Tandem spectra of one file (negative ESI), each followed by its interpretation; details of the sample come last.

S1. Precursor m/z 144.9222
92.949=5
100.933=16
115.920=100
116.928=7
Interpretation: Reads as inorganic or metal-containing ion. RT 582 s. Energy setting: 40.

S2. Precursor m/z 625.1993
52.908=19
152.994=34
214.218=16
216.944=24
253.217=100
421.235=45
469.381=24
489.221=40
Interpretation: Candidate ion formulas, none certain: C24H38N2O15P- (score 0.10, explains 80%). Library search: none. RT 581 s. Energy setting: 40.

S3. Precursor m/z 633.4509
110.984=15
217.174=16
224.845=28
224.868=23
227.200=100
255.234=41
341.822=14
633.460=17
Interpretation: Ion C34H66O8P-, likely [M-H]- of C34H67O8P; structure open. Likely class: Glycerophospholipids. RT 582 s. Energy setting: 40.
Chance of each structure for C34H67O8P [M-H]-: 28% CCCCCCCCCCCCCCCC(=O)OCC(COP(=O)(O)OC)OC(=O)CCCCCCCCCCCCC | 22% CCCCCCCCCCCCCCCC(=O)OC(COC(=O)CCCCCCCCCCCCC)COP(=O)(O)OC | 50% not listed
Peaks: 255.234: C16H31O2- | 227.200: C14H27O2- | 110.984: CH4O4P-

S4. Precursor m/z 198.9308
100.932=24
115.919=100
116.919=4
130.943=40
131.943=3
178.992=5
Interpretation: Reads as inorganic or metal-containing ion. RT 582 s. Energy setting: 40.

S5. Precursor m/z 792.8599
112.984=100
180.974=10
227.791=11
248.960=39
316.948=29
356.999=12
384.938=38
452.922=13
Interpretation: Reads as salt cluster ion (C12H8O20F6Na9-). RT 581 s. Energy setting: 40.

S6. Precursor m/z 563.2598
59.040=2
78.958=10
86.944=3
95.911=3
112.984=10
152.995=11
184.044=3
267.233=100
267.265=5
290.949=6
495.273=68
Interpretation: A weak lead: LPG 17:1, C23H45O9P, [M-H+HCOONa]-. This ion alone may not settle the call. RT 582 s. Energy setting: 40.
Peaks: 267.265: C18H35O- | 267.233: C17H31O2- | 112.984: C2H2NaO4- | 78.958: O3P-

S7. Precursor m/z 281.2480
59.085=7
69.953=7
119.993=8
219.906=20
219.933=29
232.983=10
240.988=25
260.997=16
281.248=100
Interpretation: Ion formula probably C18H33O2-. May be an in-source fragment. The spectrum may be mixed. RT 582 s. Energy setting: 40.

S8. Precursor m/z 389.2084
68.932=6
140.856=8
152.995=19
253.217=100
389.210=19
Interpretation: Ion formula probably C19H34O6P-. This ion alone may not settle the call. The spectrum may be mixed. RT 581 s. Energy setting: 40.
Peaks: 389.210: C19H34O6P- precursor | 253.217: C16H29O2- loss of C3H5O4P | 152.995: C3H6O5P-

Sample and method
Species: Edwardsiella tarda
Instrument: Agilent 6470A
Run details: strain: ATCC 15947; time: 5 h; treatment: exogenous L-arginine; material: Bacterial cells; medium: M9 minimal medium; sample source: Wild-type
Project: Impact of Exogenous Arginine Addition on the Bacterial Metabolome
